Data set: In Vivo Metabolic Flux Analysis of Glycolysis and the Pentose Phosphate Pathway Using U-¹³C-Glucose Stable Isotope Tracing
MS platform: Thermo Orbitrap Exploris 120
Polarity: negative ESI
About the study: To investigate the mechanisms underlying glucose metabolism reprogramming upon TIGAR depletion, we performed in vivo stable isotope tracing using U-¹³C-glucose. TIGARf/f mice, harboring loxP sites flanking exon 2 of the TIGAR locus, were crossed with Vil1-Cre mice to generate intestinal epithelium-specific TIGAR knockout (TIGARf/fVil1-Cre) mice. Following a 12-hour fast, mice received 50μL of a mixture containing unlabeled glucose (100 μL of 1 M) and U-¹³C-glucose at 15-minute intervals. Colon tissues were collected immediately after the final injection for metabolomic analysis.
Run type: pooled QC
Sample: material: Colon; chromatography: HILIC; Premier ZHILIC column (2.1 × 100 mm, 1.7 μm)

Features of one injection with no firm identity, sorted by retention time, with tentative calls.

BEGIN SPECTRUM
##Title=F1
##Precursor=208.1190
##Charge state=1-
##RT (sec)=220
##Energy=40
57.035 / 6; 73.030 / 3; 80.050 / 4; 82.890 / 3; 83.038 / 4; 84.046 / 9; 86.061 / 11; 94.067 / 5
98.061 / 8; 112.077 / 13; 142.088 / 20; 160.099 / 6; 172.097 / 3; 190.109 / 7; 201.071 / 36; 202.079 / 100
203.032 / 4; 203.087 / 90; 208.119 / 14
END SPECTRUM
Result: Tentative composition C8H18NO5-. Much of the strong signal is not assigned to this ion.

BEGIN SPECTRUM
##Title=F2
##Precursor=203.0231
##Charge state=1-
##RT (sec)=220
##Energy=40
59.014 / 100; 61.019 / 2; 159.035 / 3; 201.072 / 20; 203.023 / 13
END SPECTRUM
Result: Tentative composition C4H11O7S-. This ion alone may not settle the call. Confidence 0.80.
Peaks: m/z 203.023 C4H11O7S- (precursor); m/z 59.014 C2H3O2-

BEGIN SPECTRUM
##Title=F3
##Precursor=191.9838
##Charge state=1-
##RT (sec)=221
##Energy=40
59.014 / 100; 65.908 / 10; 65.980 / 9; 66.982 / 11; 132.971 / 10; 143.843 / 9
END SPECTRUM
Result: Reads as inorganic or metal-containing ion. Confidence 0.65.

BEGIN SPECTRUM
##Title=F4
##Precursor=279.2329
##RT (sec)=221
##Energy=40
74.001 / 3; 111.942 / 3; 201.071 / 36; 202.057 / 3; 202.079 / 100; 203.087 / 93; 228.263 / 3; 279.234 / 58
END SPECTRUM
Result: Tentative composition C18H31O2-. Much of the strong signal is not assigned to this ion.

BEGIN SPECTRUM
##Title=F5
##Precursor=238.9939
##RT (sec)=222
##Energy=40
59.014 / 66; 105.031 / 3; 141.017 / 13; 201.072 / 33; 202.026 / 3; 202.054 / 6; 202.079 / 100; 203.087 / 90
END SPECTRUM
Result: Reads as salt cluster ion (C4H9O8PNa-). Confidence 0.92.

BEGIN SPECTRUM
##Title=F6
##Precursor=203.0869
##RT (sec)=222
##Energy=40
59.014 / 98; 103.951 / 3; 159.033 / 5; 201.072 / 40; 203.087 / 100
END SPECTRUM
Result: Tentative composition C16H11-. Possibly formed in the source. The spectrum may be mixed.

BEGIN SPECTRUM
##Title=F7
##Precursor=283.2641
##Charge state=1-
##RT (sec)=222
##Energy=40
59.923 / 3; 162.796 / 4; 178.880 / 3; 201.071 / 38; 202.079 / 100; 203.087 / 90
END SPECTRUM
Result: The ion is C18H35O2-. Much of the strong signal is not assigned to this ion.

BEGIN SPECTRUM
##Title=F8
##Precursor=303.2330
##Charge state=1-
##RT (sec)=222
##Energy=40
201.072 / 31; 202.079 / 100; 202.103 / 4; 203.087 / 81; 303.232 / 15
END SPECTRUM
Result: Tentative composition C20H31O2-. Much of the strong signal is not assigned to this ion.

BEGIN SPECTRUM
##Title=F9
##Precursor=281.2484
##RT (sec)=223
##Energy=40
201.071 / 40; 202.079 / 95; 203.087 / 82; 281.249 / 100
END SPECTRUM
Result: The ion is C18H33O2-. Much of the strong signal is not assigned to this ion.

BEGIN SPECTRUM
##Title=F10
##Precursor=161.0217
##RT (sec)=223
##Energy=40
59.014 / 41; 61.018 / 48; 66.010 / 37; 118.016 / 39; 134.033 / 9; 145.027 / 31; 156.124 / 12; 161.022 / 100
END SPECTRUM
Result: Neutral losses: HNCO to 118.016. Small ions: 59.014 C2H3O2-. No formula scored well. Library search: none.

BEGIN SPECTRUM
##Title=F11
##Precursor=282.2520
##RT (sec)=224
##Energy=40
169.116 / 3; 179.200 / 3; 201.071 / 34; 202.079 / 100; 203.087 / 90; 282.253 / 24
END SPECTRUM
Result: The ion is C18H33O2-. The selected precursor is its M+1 isotope peak.

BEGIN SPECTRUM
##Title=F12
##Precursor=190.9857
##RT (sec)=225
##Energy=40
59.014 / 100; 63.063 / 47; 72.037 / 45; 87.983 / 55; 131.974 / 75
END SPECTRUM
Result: Reads as inorganic or metal-containing ion. A better scan would help confirm this. Confidence 0.78.

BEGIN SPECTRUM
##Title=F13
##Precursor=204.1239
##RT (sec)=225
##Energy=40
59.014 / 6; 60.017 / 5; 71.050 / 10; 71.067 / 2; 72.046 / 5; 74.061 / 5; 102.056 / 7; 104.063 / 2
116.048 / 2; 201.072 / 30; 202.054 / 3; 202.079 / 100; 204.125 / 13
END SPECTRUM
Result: The ion is C9H18NO4-. Much of the strong signal is not assigned to this ion.

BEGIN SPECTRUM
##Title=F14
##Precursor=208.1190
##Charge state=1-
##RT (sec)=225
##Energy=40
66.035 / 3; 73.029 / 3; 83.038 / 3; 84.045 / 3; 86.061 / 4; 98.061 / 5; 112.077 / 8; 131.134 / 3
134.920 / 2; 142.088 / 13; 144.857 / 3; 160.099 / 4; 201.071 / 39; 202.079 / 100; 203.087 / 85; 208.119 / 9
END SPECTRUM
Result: Tentative composition C8H18NO5-. Much of the strong signal is not assigned to this ion.

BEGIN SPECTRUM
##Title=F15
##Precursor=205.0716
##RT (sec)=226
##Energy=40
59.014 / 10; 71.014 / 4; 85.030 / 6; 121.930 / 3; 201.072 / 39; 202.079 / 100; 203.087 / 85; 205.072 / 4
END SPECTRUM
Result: Neutral losses: C6H10O4 to 59.014. Small ions: 85.030 C4H5O2-, 59.014 C2H3O2-. No formula scored well. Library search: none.

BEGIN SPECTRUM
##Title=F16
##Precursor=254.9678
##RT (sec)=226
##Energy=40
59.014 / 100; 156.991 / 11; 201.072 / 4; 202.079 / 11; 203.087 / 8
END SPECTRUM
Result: Reads as salt cluster ion (C4H9O8PK-). Confidence 0.96.

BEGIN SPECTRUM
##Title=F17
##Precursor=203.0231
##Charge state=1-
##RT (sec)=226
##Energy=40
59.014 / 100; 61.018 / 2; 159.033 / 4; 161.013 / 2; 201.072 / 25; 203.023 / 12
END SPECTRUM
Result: Tentative composition C4H11O7S-. This ion alone may not settle the call. Confidence 0.84.
Peaks: m/z 203.023 C4H11O7S- (precursor); m/z 59.014 C2H3O2-

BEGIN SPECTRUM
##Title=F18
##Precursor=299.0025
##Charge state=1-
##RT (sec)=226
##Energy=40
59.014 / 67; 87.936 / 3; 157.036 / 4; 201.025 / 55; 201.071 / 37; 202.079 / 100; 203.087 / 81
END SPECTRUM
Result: Neutral losses: H3PO4 to 201.025. Small ions: 59.014 C2H3O2-. No formula scored well. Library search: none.

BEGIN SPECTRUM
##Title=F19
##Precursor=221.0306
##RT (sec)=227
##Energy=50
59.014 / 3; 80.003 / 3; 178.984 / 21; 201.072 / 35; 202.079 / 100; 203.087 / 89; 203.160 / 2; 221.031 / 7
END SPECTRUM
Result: Tentative composition C7H9O8-. This ion alone may not settle the call. Much of the strong signal is not assigned to this ion.
